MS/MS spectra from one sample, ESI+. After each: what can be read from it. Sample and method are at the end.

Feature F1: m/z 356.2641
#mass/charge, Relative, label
57.071, 92, C4H9+
58.066, 121, 
73.047, 33, 
74.097, 999, 
91.058, 81, 
133.086, 20, 
286.009, 25, 
296.332, 76, 
338.342, 95, 
Ion formula probably C16H38NO7+. This spectrum alone may not be enough to confirm it. Estimated probability 0.65. Observed at 591 s.

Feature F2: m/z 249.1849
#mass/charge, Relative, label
57.071, 156, C4H9+
67.055, 71, C5H7+
71.086, 75, C5H11+
95.086, 104, C7H11+
105.070, 105, C8H9+
121.101, 112, C9H13+
131.049, 65, C9H7O+
133.101, 114, C10H13+
150.067, 472, C9H10O2+•
160.125, 160, C12H16+•
161.096, 999, C11H13O+
176.119, 88, 
226.043, 67, 
249.186, 321, C16H25O2+ (precursor)
Likely formula C16H24O2 ([M+H]+, ion C16H25O2+). Estimated probability 0.79. Observed at 593 s.

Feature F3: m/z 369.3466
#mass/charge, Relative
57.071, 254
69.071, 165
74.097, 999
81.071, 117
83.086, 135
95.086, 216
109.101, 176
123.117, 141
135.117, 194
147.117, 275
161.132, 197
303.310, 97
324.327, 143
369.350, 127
Formula candidates: C22H45N2O2+ (score 0.19, explains 83%). Mass differences fit CH3NO to 324.327. Fragments with one fitting formula: 147.117 C11H15+, 135.117 C10H15+, 123.117 C9H15+, 109.101 C8H13+, 95.086 C7H11+, 83.086 C6H11+, 81.071 C6H9+, 74.097 C4H12N+, 69.071 C5H9+, 57.071 C4H9+. Observed at 593 s.

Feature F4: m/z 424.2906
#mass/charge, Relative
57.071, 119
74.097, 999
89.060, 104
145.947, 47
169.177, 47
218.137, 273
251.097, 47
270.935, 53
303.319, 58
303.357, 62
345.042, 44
Formula candidates: C20H42NO8+ (score 0.30, explains 35%). Fragments with one fitting formula: 89.060 C4H9O2+, 74.097 C4H12N+. Observed at 595 s.

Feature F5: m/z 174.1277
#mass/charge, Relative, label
57.070, 21, C4H9+
91.904, 13, 
106.066, 20, C7H8N+
118.065, 68, C8H8N+
131.073, 15, 
132.081, 217, C9H10N+
144.081, 17, C10H10N+
145.088, 46, C10H11N+•
146.097, 107, C10H12N+
150.941, 12, 
151.940, 21, 
158.097, 22, C11H12N+
159.105, 54, C11H13N+•
174.128, 999, C12H16N+ (precursor)
[M+H]+ of C12H15N, probably 2,2,4-Trimethyl-1,2-dihydroquinoline, CC1=CC(C)(C)Nc2ccccc21. Class: Quinolines and derivatives. Estimated probability 0.85. Observed at 596 s.
Chance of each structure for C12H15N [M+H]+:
  2,2,4-Trimethyl-1,2-dihydroquinoline, CC1=CC(C)(C)Nc2ccccc21: 0.85
  none of these: 0.15

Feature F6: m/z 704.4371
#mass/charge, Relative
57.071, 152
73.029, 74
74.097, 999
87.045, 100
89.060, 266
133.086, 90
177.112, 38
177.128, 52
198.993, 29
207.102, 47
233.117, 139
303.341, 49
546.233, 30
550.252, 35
Fragments with one fitting formula: 133.086 C6H13O3+, 89.060 C4H9O2+, 87.045 C4H7O2+, 74.097 C4H12N+, 57.071 C4H9+. Observed at 598 s.

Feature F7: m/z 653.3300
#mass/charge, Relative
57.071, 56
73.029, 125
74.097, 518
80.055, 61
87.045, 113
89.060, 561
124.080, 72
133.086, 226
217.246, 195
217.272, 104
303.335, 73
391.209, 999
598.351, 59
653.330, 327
Fragments with one fitting formula: 133.086 C6H13O3+, 89.060 C4H9O2+, 87.045 C4H7O2+, 74.097 C4H12N+, 73.029 C3H5O2+, 57.071 C4H9+. Observed at 598 s.

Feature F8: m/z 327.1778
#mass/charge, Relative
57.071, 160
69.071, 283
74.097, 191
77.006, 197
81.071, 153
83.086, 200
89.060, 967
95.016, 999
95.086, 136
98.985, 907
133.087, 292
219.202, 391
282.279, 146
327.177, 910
Fragments with one fitting formula: 133.087 C6H13O3+, 95.086 C7H11+, 89.060 C4H9O2+, 83.086 C6H11+, 81.071 C6H9+, 74.097 C4H12N+, 69.071 C5H9+. Observed at 600 s.

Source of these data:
MS platform: Q Exactive HF
Sample: run type: blank
Study: Iron Oxidizing Bacteria Exo-Metabolomics
